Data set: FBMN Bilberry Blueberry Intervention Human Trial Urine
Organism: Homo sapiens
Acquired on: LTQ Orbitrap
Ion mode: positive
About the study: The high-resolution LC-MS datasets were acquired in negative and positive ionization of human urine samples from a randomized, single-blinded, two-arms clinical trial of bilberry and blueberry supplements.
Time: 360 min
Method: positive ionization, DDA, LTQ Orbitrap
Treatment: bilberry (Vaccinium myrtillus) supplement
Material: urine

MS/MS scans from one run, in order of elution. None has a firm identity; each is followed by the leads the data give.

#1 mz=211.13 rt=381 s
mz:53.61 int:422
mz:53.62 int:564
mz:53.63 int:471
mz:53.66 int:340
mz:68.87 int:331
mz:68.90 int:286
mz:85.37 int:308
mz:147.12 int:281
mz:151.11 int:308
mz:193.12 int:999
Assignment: The ion is C12H19O3+. This scan alone may not settle the call.

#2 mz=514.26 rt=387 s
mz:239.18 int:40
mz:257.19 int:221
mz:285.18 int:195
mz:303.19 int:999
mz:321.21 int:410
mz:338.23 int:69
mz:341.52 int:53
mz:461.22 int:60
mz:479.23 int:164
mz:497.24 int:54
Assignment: Best ion formula, uncertain: C25H40NO10+. This scan alone may not settle the call. Estimated probability 0.86.

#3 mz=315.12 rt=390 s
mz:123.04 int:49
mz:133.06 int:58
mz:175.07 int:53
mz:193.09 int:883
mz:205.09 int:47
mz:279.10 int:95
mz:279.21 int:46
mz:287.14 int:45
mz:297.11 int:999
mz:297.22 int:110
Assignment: Best ion formula, uncertain: C16H20NaO5+. Another ion of the same compound would help confirm this.

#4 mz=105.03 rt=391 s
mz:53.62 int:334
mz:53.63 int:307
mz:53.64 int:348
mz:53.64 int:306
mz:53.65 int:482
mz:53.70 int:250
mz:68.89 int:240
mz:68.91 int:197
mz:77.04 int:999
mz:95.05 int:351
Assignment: Best ion formula, uncertain: C7H5O+. May be an in-source fragment.

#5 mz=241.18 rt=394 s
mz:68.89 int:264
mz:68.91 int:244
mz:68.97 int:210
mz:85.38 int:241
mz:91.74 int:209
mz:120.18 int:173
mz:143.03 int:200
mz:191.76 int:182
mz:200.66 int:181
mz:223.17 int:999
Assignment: Best ion formula, uncertain: C14H25O3+. This scan alone may not settle the call.

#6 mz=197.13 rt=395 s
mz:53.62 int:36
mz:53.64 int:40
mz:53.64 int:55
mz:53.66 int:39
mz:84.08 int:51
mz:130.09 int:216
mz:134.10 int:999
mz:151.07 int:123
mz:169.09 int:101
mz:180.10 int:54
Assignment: Best ion formula, uncertain: C10H17N2O2+. May be an in-source fragment. Estimated probability 0.78.

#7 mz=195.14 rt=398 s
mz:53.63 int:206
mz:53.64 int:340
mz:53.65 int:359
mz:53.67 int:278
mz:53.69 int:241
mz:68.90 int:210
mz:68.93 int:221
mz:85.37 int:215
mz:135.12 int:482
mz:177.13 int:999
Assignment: The ion is C12H19O2+. This scan alone may not settle the call.

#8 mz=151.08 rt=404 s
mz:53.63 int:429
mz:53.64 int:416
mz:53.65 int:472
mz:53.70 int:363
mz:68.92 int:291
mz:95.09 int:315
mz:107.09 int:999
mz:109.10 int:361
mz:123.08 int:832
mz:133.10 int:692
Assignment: The ion is C9H11O2+. This scan alone may not settle the call.

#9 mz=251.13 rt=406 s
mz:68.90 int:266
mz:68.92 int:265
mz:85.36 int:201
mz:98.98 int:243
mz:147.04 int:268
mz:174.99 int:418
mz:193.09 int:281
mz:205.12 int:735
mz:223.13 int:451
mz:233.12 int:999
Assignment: The ion is C14H19O4+. This scan alone may not settle the call.

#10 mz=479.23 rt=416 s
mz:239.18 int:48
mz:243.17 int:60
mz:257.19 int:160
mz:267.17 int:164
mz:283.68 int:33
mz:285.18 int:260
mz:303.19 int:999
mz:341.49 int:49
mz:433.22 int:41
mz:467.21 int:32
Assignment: Best ion formula, uncertain: C25H35O9+. This scan alone may not settle the call. Estimated probability 0.77.
Candidates for C25H34O9 [M+H]+, with the chance of each: 4-Hadg, CC12CCC3C(CCC4=C(OC5OC(C(=O)O)C(O)C(O)C5O)C(=O)CCC43C)C1CCC2=O: 0.10; none of these: 0.90

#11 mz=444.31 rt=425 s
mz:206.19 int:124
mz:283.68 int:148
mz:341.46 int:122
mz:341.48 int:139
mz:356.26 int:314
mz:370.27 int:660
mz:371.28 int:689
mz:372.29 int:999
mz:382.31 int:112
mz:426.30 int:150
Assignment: The ion is C27H42NO4+. This scan alone may not settle the call. Estimated probability 0.93.

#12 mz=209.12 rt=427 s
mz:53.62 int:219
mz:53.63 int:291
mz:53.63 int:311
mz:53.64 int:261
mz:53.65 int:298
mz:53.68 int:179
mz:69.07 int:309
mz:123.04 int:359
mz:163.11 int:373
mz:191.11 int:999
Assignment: The ion is C12H17O3+. This scan alone may not settle the call.

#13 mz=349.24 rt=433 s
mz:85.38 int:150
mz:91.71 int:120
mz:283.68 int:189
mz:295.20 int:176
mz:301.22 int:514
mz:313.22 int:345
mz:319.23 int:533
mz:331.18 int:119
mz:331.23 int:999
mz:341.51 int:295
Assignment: C21H33O4+; most likely C21H32O4 as [M+H]+. No structure assigned. This scan alone may not settle the call. Estimated probability 0.72.
Candidates for C21H32O4 [M+H]+, with the chance of each: Alfadolone, CC12CC(=O)C3C(CCC4CC(O)CCC43C)C1CCC2C(=O)CO: 0.21; CC(=O)C1(O)CCC2C3CCC4CC(O)CCC4(C)C3C(=O)CC21C: 0.18; 5beta-dihydrocorticosterone, CC12CC(O)C3C(CCC4CC(=O)CCC43C)C1CCC2C(=O)CO: 0.10; none of these: 0.51

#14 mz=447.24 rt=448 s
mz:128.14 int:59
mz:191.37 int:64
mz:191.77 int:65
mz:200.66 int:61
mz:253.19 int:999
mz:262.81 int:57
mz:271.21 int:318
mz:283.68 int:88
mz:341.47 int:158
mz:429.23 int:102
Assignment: Best ion formula, uncertain: C25H35O7+. This scan alone may not settle the call. Estimated probability 0.81.

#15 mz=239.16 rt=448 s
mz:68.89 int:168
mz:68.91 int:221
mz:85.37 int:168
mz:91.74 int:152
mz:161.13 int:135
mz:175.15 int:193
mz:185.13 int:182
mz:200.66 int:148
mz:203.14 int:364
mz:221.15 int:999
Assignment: The ion is C14H23O3+. This scan alone may not settle the call.

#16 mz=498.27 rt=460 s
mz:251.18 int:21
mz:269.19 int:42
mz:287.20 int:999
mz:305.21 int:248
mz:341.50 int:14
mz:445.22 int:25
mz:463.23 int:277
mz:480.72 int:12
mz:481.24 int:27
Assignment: Best ion formula, uncertain: C25H40NO9+. This scan alone may not settle the call. Estimated probability 0.82.
Candidates for C25H36O9 [M+NH4]+, with the chance of each: 11-Oxo-androsterone glucuronide, CC12CC(=O)C3C(CCC4CC(OC5OC(C(=O)O)C(O)C(O)C5O)CCC43C)C1CCC2=O: 0.11; none of these: 0.89

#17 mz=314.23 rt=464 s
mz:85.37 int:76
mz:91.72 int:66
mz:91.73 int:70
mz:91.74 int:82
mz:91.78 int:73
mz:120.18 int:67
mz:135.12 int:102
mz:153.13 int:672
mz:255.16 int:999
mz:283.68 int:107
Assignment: The ion is C17H32NO4+. This scan alone may not settle the call. Estimated probability 0.96.

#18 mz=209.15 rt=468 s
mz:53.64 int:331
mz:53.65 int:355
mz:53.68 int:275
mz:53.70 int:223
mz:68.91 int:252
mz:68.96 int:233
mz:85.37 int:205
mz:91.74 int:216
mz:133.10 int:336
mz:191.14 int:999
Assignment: The ion is C13H21O2+. This scan alone may not settle the call.

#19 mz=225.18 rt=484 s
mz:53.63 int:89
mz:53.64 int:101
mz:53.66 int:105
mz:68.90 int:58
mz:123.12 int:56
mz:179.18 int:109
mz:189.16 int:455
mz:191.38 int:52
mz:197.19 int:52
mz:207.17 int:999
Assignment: C14H25O2+; most likely C14H24O2 as [M+H]+. No structure assigned. This scan alone may not settle the call. Estimated probability 0.78.

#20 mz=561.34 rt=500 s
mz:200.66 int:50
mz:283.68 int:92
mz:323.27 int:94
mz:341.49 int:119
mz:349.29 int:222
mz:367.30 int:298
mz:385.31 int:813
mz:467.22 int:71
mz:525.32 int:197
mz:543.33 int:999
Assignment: Best ion formula, uncertain: C32H49O8+. This scan alone may not settle the call. Estimated probability 0.61.

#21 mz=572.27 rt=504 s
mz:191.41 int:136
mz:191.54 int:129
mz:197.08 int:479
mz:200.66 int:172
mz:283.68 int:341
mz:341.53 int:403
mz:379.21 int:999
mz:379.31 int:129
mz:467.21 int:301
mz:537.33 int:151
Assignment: Best ion formula, uncertain: C27H42NO12+. This scan alone may not settle the call.

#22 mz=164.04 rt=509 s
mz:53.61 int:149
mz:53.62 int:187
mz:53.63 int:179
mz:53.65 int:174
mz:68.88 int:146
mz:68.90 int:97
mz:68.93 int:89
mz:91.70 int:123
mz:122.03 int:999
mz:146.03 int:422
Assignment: The ion is C5H10NO3S+. This scan alone may not settle the call.

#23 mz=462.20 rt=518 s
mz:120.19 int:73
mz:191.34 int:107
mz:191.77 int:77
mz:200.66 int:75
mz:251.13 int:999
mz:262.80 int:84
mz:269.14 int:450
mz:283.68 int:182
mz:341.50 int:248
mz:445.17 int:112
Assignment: C20H32NO11+; most likely C20H28O11 as [M+NH4]+. No structure assigned. This scan alone may not settle the call. Estimated probability 0.72.

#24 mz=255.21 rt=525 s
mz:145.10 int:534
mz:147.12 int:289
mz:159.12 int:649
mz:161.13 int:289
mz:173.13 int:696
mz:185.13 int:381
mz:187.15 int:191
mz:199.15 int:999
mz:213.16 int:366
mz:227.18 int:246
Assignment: The ion is C19H27+. This scan alone may not settle the call. Estimated probability 0.97.

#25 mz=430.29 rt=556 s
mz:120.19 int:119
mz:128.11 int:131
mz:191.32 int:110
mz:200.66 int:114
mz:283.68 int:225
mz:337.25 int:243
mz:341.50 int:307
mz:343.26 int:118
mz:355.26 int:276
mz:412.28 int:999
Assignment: The ion is C26H40NO4+. Class: Steroids and steroid derivatives. This scan alone may not settle the call. Estimated probability 0.97.
Candidates for C26H41NO5 [M+H-H2O]+, with the chance of each: CC(CCC(=O)NCC(=O)O)C1CCC2C3CCC4CC(O)CCC4(C)C3CC(=O)C12C (in silico): 0.10; none of these: 0.90

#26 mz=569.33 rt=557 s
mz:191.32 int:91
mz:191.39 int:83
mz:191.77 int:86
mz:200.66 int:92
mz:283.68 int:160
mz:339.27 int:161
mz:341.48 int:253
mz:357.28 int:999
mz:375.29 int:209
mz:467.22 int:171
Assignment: C30H49O10+; most likely C30H48O10 as [M+H]+. No structure assigned. This scan alone may not settle the call. Estimated probability 0.71.

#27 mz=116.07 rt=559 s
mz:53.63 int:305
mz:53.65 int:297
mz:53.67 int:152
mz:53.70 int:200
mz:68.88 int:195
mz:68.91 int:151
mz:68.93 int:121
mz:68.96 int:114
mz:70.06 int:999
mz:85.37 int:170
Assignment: Best ion formula, uncertain: C5H10NO2+. The call may need more than this one scan.
